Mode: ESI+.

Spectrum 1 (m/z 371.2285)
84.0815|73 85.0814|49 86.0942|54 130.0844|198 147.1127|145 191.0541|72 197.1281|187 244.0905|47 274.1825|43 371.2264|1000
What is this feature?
Best ion formula, uncertain: C17H31N4O5+. RT 2.0 min.

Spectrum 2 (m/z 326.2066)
84.0413|102 86.0939|109 183.1498|214 209.0909|152[C10H13N2O3+ (C6H15NO lost)] 211.1444|231[C11H19N2O2+ (C5H9NO2 lost)] 212.1481|122 213.0485|137 213.1222|1000[C10H17N2O3+ (C6H11NO lost)] 214.1246|255 326.2081|451[C16H28N3O4+ precursor]
Which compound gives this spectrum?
Ion C16H28N3O4+, likely [M+H]+ of C16H27N3O4; structure open. (p = 0.89). RT 2.1 min.
Structure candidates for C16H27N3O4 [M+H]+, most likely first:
  Ile-Pro-Pro, CCC(C)C(N)C(=O)N1CCCC1C(=O)N1CCCC1C(=O)O, p=38%
  Leu-Pro-Pro, CC(C)CC(N)C(=O)N1CCCC1C(=O)N1CCCC1C(=O)O, p=29%
  something else, p=33%

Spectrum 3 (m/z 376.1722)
86.0952|263[C5H12N+] 132.0997|423 154.0501|206[C7H8NO3+] 181.0632|300[C13H9O+ (C2H17N3O7 lost)] 199.1102|162[C14H15O+ (CH11N3O7 lost)] 217.0814|927[C8H13N2O5+ (C7H13NO3 lost)] 243.1319|219[C11H19N2O4+ (C4H7NO4 lost)] 245.0778|1000[C12H11N3O3+•] 263.1062|174 358.1598|200[C15H24N3O7+ (H2O lost)]
Identity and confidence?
Ion C15H26N3O8+, likely [M+H]+ of C15H25N3O8; structure open. A better scan would help confirm this. (p = 0.88). RT 2.2 min.

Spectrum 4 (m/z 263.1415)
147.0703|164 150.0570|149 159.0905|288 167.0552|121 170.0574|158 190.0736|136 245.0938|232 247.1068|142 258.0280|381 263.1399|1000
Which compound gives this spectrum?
Best ion formula, uncertain: C11H23N2O3S+. A better scan would help confirm this. RT 2.3 min.

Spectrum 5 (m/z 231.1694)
86.0962|461[C5H12N+ (C6H11NO3 lost)] 87.0993|46 116.0671|46 117.0733|71 132.0998|186 185.1637|88[C10H21N2O+ (CH2O2 lost)] 213.1543|18 214.1664|21 229.1524|18 231.1693|1000[C11H23N2O3+ precursor]
Identity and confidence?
Ion C11H23N2O3+, likely [M+H]+ of C11H22N2O3; structure open. Class: Carboxylic acids and derivatives. A better scan would help confirm this. (p = 0.92). RT 2.1 min.
Structure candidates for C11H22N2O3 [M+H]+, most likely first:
  Valylleucine, CC(C)CC(NC(=O)C(N)C(C)C)C(=O)O, p=7%
  ValylIsoleucine, CCC(C)C(NC(=O)C(N)C(C)C)C(=O)O, p=6%
  Leucylvaline, CC(C)CC(N)C(=O)NC(C(=O)O)C(C)C, p=5%
  CCCCNCC(=O)NC(C(=O)O)C(C)C, p=3%
  2-(5-aminopentanoylamino)-4-methylpentanoic acid, CC(C)CC(NC(=O)CCCCN)C(=O)O, p=3%
  something else, p=76%

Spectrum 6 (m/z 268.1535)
105.0702|174[C8H9+ (C6H13NO4 lost)] 120.0789|205 147.1128|79 162.1260|72[C11H16N+ (C3H6O4 lost)] 163.0575|75 190.1156|60 233.1352|79 250.1433|1000[C14H20NO3+ (H2O lost)] 251.1473|546 268.1535|228[C14H22NO4+ precursor]
Annotation?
Ion C14H22NO4+, likely [M+H]+ of C14H21NO4; structure open. (p = 0.82). RT 2.4 min.

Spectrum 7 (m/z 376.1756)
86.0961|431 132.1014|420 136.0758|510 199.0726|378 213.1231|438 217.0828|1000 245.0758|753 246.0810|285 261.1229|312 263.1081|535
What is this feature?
By mass alone: 136.0758 C8H10NO+, 86.0961 C5H12N+. Formula: undetermined. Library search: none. RT 2.2 min.

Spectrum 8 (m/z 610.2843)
127.0858|197[C6H11N2O+] 155.0829|151 171.0805|82[C12H11O+] 189.0874|109[C8H9N6+] 211.1134|77 250.1170|80[C12H16N3O3+] 389.0777|78[C12H15N5O10+•] 422.2130|73 427.1065|75[C16H19N4O10+ (C10H21N3 lost)] 610.2827|1000[C26H40N7O10+ precursor]
Which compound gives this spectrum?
Best ion formula, uncertain: C26H40N7O10+. A better scan would help confirm this. (p = 0.65). RT 2.0 min.
Structure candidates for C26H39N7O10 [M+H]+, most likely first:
  NCC(=O)N1CCCC1C(=O)N1CC(O)CC1C(=O)NCC(=O)N1CCCC1C(=O)N1CC(O)CC1C(=O)NCC(=O)O, p=24%
  CC(O)C(N)C(=O)NC(CO)C(=O)N1CCCC1C(=O)NCC(=O)NC(Cc1ccc(O)cc1)C(=O)NC(CO)C(N)=O, p=9%
  something else, p=67%

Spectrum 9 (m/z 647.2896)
171.0733|275[C5H9N5O2+•] 183.1106|123[C7H13N5O+•] 201.1236|648[C9H17N2O3+] 229.1195|260[C11H13N6+] 231.0975|1000 298.1370|278 399.2019|242 417.2016|198[C22H29N2O6+] 597.8712|108 647.2818|835[C26H43N6O13+ precursor]
Identity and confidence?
Ion C26H43N6O13+, likely [M+H]+ of C26H42N6O13; structure open. Class: Polypeptides. A better scan would help confirm this. (p = 0.92). RT 2.3 min.
Structure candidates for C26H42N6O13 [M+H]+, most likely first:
  CC(C)CC(NC(=O)C(N)CC(=O)O)C(=O)NC(CO)C(=O)NC(C(=O)N1CCCC1C(=O)NC(CC(=O)O)C(=O)O)C(C)O (in silico), p=10%
  something else, p=90%

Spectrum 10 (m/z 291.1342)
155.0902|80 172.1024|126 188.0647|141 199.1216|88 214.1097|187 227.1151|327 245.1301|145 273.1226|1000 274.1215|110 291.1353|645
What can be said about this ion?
Precursor loses H2O to 273.1226. Formula candidates: C15H19N2O4+, score 0.94. The first would be C15H18N2O4 as [M+H]+. Under C15H19N2O4+: assigned ions: 273.1226 C15H17N2O3+, 199.1216 C13H15N2+. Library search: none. RT 2.3 min.

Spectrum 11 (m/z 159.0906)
114.9689|51 115.0556|86 117.0557|79[C8H7N+•] 125.0032|50 130.0653|65[C9H8N+ (CH3N lost)] 132.0803|462[C9H10N+ (HCN lost)] 133.0821|83 142.0647|74[C10H8N+ (NH3 lost)] 153.9574|47 159.0910|1000[C10H11N2+ precursor]
What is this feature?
Ion formula C10H11N2+; adduct and structure open. A better scan would help confirm this. (p = 0.92). RT 2.1 min.
Structure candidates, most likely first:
  1,2,3,4-tetrahydropyrrolo[2,3-b]indole, c1ccc2c3c([nH]c2c1)NCC3 as [M+H]+, p=15%
  2-amino-1-(1H-indol-3-yl)ethanol, NCC(O)c1c[nH]c2ccccc12 as [M+H-H2O]+, p=3%
  something else, p=82%

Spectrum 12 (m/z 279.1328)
87.0549|147[C3H7N2O+ (C11H12O3 lost)] 116.0704|279[C5H10NO2+ (C9H9NO2 lost)] 120.0800|1000[C8H10N+ (C6H9NO4 lost)] 132.0641|573[C5H10NO3+ (C9H9NO lost)] 136.0744|579[C8H10NO+ (C6H9NO3 lost)] 175.0864|170[C10H11N2O+ (C4H8O3 lost)] 200.0685|135[C12H10NO2+ (C2H9NO2 lost)] 246.0752|149 263.1023|138[C13H15N2O4+ (CH4 lost)] 279.1325|868[C14H19N2O4+ precursor]
Which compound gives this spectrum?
Best ion formula, uncertain: C14H19N2O4+. Class: Carboxylic acids and derivatives. (p = 0.58). RT 2.0 min.
Structure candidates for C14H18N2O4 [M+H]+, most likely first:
  NC(Cc1ccccc1)C(=O)N1CC(O)CC1C(=O)O, p=38%
  something else, p=62%

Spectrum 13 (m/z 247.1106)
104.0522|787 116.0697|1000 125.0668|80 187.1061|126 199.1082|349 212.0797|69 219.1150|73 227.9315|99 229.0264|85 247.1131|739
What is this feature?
By mass alone: 116.0697 C5H10NO2+. Formula: undetermined. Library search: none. RT 2.0 min.

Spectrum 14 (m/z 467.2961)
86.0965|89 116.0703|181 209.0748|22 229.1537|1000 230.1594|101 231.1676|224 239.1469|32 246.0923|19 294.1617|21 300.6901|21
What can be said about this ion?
By mass alone: 116.0703 C5H10NO2+, 86.0965 C5H12N+. Formula: undetermined. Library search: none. RT 2.2 min.

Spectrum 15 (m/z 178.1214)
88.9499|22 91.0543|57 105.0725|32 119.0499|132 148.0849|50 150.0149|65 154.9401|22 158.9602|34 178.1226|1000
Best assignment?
Best ion formula, uncertain: C11H16NO+. A better scan would help confirm this. RT 1.9 min.

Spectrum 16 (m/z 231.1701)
86.0957|1000[C5H12N+ (C6H11NO3 lost)] 87.0999|40 132.1009|136[C6H14NO2+ (C5H9NO lost)] 142.0757|34 182.0779|41 203.1751|40 211.1283|35 213.0731|35 220.8810|35 231.1702|603[C11H23N2O3+ precursor]
What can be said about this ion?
[M+H]+ of C11H22N2O3; probably ValylIsoleucine, CCC(C)C(NC(=O)C(N)C(C)C)C(=O)O or a near isomer. Class: Carboxylic acids and derivatives. A better scan would help confirm this. (p = 0.72). RT 2.1 min.

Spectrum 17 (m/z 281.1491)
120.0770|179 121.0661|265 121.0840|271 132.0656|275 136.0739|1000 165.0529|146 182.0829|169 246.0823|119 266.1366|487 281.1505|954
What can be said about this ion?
By mass alone: 132.0656 C5H10NO3+. Formula: undetermined. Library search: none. RT 1.9 min.

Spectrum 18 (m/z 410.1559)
102.0539|112[C4H8NO2+] 120.0813|202 149.0643|151 166.0852|218[C9H12NO2+] 181.0583|362 195.0776|103[C12H9N3+•] 197.1273|119[C10H17N2O2+] 217.0796|157[C8H13N2O5+ (C10H11NO3 lost)] 245.0757|1000[C9H13N2O6+ (C9H11NO2 lost)] 265.1215|133
What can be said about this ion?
Best ion formula, uncertain: C18H24N3O8+. (p = 0.57). RT 2.4 min.
Structure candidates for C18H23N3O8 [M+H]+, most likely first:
  Asp-Glu-Phe, NC(CC(=O)O)C(=O)NC(CCC(=O)O)C(=O)NC(Cc1ccccc1)C(=O)O, p=14%
  Glu-Asp-Phe, NC(CCC(=O)O)C(=O)NC(CC(=O)O)C(=O)NC(Cc1ccccc1)C(=O)O, p=9%
  CC(N)C(=O)NC(CC(C(=O)O)C(=O)O)C(=O)NC(Cc1ccccc1)C(=O)O (in silico), p=3%
  something else, p=74%

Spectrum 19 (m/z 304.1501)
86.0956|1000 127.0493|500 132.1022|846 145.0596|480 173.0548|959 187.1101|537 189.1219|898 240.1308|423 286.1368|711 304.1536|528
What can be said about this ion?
Precursor loses H2O to 286.1368. By mass alone: 145.0596 C5H9N2O3+, 132.1022 C6H14NO2+, 127.0493 C5H7N2O2+, 86.0956 C5H12N+. Formula: undetermined. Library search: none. RT 2.1 min.

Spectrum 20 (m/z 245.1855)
85.0463|44 86.0954|1000[C5H12N+ (C7H13NO3 lost)] 98.0498|52 132.1020|182[C6H14NO2+ (C6H11NO lost)] 169.0461|67 170.0569|62 197.1679|50 198.0424|49 221.0637|42 245.1850|845[C12H25N2O3+ precursor]
Best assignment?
Ion C12H25N2O3+, likely [M+H]+ of C12H24N2O3; structure open. A better scan would help confirm this. (p = 0.85). RT 2.4 min.
Structure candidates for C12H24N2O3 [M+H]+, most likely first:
  Leucylleucine, CC(C)CC(N)C(=O)NC(CC(C)C)C(=O)O, p=24%
  H-Leu-Ile-OH, CCC(C)C(NC(=O)C(N)CC(C)C)C(=O)O, p=7%
  H-Ile-Leu-OH, CCC(C)C(N)C(=O)NC(CC(C)C)C(=O)O, p=5%
  something else, p=64%

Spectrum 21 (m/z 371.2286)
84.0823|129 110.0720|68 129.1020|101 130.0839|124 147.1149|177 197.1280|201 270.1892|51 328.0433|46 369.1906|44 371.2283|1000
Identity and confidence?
Ion formula C17H31N4O5+; adduct and structure open. A better scan would help confirm this. RT 2.1 min.

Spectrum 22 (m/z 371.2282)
84.0805|72[C5H10N+] 86.0948|52 129.0628|109 129.1009|49[C6H13N2O+] 130.0853|157[C6H12NO2+] 137.0431|35[C4H9O5+] 147.1122|170[C6H15N2O2+] 197.0319|35[C8H7NO5+•] 197.1283|234[C10H17N2O2+ (C7H14N2O3 lost)] 371.2282|1000[C17H31N4O5+ precursor]
Best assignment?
Best ion formula, uncertain: C17H31N4O5+. (p = 0.57). RT 2.1 min.

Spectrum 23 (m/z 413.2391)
140.0401|161 155.0827|158 171.1149|551[C13H15+] 199.1064|284[C9H15N2O3+] 200.1095|257 215.1380|750[C10H19N2O3+ (C9H14N2O3 lost)] 312.1968|531 395.1477|123 395.2294|236[C19H31N4O5+ (H2O lost)] 413.2355|1000[C19H33N4O6+ precursor]
What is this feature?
Best ion formula, uncertain: C19H33N4O6+. (p = 0.59). RT 2.3 min.

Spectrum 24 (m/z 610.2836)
127.0886|79 155.0824|192 171.0750|96[C7H11N2O3+] 211.1100|70[C15H15O+] 286.1413|203 287.1465|92 535.2493|76[C24H35N6O8+ (C2H5NO2 lost)] 553.2601|172[C24H37N6O9+ (C2H3NO lost)] 593.2690|85 610.2828|1000[C26H40N7O10+ precursor]
Annotation?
Best ion formula, uncertain: C26H40N7O10+. A better scan would help confirm this. (p = 0.64). RT 2.0 min.
Structure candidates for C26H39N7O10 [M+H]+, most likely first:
  NCC(=O)N1CCCC1C(=O)N1CC(O)CC1C(=O)NCC(=O)N1CCCC1C(=O)N1CC(O)CC1C(=O)NCC(=O)O, p=21%
  CC(O)C(N)C(=O)NC(CO)C(=O)N1CCCC1C(=O)NCC(=O)NC(Cc1ccc(O)cc1)C(=O)NC(CO)C(N)=O, p=7%
  something else, p=72%

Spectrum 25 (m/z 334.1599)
86.0957|622[C5H12N+] 130.0483|260[C5H8NO3+] 132.1011|605[C6H14NO2+] 157.0604|300[C6H9N2O3+ (C7H15NO4 lost)] 175.0689|182 203.0669|1000[C10H9N3O2+•] 215.1391|300[C10H19N2O3+ (C3H5NO4 lost)] 225.1191|249 298.1437|359 316.1506|294[C13H22N3O6+ (H2O lost)]
Which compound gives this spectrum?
Best ion formula, uncertain: C13H24N3O7+. (p = 0.57). RT 1.9 min.
Structure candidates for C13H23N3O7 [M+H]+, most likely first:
  Ser-Asp-Leu, CC(C)CC(NC(=O)C(CC(=O)O)NC(=O)C(N)CO)C(=O)O, p=19%
  Asp-Ser-Leu, CC(C)CC(NC(=O)C(CO)NC(=O)C(N)CC(=O)O)C(=O)O, p=10%
  Asp-Ser-Ile, CCC(C)C(NC(=O)C(CO)NC(=O)C(N)CC(=O)O)C(=O)O, p=7%
  Ser-Asp-Ile, CCC(C)C(NC(=O)C(CC(=O)O)NC(=O)C(N)CO)C(=O)O, p=7%
  something else, p=57%

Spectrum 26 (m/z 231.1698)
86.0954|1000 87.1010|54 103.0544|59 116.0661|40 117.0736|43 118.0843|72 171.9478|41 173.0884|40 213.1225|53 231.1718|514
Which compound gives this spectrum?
Formula candidates: C11H23N2O3+, score 0.78. The first would be C11H22N2O3 as [M+H]+. Under C11H23N2O3+: assigned ions: 103.0544 C8H7+, 86.0954 C5H12N+. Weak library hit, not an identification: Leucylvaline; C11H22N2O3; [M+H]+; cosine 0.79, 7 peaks. RT 2.0 min.

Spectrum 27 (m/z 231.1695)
86.0958|1000[C5H12N+ (C6H11NO3 lost)] 87.0990|49 118.0893|33 180.8922|20 185.1622|49 191.0869|21 197.0633|20 207.1447|20 220.9182|20 231.1701|467[C11H23N2O3+ precursor]
Best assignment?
Ion C11H23N2O3+, likely [M+H]+ of C11H22N2O3; structure open. Class: Carboxylic acids and derivatives. A better scan would help confirm this. (p = 0.92). RT 2.0 min.
Structure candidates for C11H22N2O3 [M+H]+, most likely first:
  CCCCNCC(=O)NC(C(=O)O)C(C)C, p=30%
  Leucylvaline, CC(C)CC(N)C(=O)NC(C(=O)O)C(C)C, p=11%
  H-Ile-Val-OH, CCC(C)C(N)C(=O)NC(C(=O)O)C(C)C, p=6%
  Valylleucine, CC(C)CC(NC(=O)C(N)C(C)C)C(=O)O, p=4%
  something else, p=49%

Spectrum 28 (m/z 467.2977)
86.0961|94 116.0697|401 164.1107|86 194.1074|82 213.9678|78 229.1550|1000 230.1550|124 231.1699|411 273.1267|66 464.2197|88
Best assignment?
By mass alone: 116.0697 C5H10NO2+, 86.0961 C5H12N+. Formula: undetermined. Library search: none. RT 2.2 min.

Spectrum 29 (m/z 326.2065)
86.0957|133[C5H12N+] 116.0725|78 166.0593|82[C7H8N3O2+ (C9H20O2 lost)] 183.1544|86 184.1579|73 187.1054|82 211.1435|414[C11H19N2O2+ (C5H9NO2 lost)] 213.1218|1000[C10H17N2O3+ (C6H11NO lost)] 324.2025|77 326.2069|442
Annotation?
Ion C16H28N3O4+, likely [M+H]+ of C16H27N3O4; structure open. (p = 0.86). RT 2.1 min.
Structure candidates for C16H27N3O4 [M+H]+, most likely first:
  Ile-Pro-Pro, CCC(C)C(N)C(=O)N1CCCC1C(=O)N1CCCC1C(=O)O, p=30%
  Leu-Pro-Pro, CC(C)CC(N)C(=O)N1CCCC1C(=O)N1CCCC1C(=O)O, p=30%
  something else, p=40%

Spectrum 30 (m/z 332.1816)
86.0954|227[C5H12N+] 144.0792|105[C10H10N+ (C4H16N2O6 lost)] 185.1643|413[C10H21N2O+ (C4H5NO5 lost)] 187.1066|987[C8H15N2O3+ (C6H11NO3 lost)] 201.0834|124 213.1563|340 214.1624|120 215.1017|1000[C9H15N2O4+ (C5H11NO2 lost)] 216.1049|108 317.1109|123
What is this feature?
Best ion formula, uncertain: C14H26N3O6+. (p = 0.61). RT 2.2 min.

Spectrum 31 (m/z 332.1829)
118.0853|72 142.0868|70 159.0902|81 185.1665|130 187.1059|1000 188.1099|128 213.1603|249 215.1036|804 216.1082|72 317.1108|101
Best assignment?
By mass alone: 159.0902 C10H11N2+, 118.0853 C5H12NO2+. Formula: undetermined. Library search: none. RT 2.2 min.

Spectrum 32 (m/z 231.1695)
86.0956|1000[C5H12N+ (C6H11NO3 lost)] 87.0999|67 88.0367|18 118.0875|48 121.0640|25 183.1099|18 188.0972|19 198.0973|19 229.1531|22 231.1695|526[C11H23N2O3+ precursor]
Identity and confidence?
Ion C11H23N2O3+, likely [M+H]+ of C11H22N2O3; structure open. Class: Carboxylic acids and derivatives. A better scan would help confirm this. (p = 0.93). RT 2.0 min.
Structure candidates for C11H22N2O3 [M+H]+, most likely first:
  CCCCNCC(=O)NC(C(=O)O)C(C)C, p=30%
  Leucylvaline, CC(C)CC(N)C(=O)NC(C(=O)O)C(C)C, p=11%
  H-Ile-Val-OH, CCC(C)C(N)C(=O)NC(C(=O)O)C(C)C, p=6%
  Valylleucine, CC(C)CC(NC(=O)C(N)C(C)C)C(=O)O, p=4%
  something else, p=49%

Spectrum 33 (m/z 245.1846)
85.0276|330[C4H5O2+ (C8H20N2O lost)] 86.0950|1000[C5H12N+ (C7H13NO3 lost)] 132.0814|80 132.1026|147 173.1274|85[C8H17N2O2+ (C4H8O lost)] 187.1017|85 199.1762|77 219.1082|72 229.0867|80 245.1844|601[C12H25N2O3+ precursor]
Identity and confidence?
Ion C12H25N2O3+, likely [M+H]+ of C12H24N2O3; structure open. A better scan would help confirm this. (p = 0.84). RT 2.4 min.
Structure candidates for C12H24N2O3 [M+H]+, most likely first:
  Leucylleucine, CC(C)CC(N)C(=O)NC(CC(C)C)C(=O)O, p=9%
  H-Leu-Ile-OH, CCC(C)C(NC(=O)C(N)CC(C)C)C(=O)O, p=5%
  something else, p=86%

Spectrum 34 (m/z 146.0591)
85.0385|36 86.0952|29 91.0557|35 100.0756|31 117.0539|43 118.0639|667[C8H8N+ (CO lost)] 119.9754|30 120.0775|59 146.0596|1000[C9H8NO+ precursor]
What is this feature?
Best ion formula, uncertain: C9H8NO+. A better scan would help confirm this. (p = 0.75). RT 2.1 min.

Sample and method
Sample origin: Homo sapiens
Instrument: maXis
Study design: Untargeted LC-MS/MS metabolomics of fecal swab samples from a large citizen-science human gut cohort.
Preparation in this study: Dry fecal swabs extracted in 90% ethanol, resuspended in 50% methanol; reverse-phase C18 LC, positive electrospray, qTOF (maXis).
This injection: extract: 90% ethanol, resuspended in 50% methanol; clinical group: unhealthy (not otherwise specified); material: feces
Data set: AmericanGut3K dataset
Accession: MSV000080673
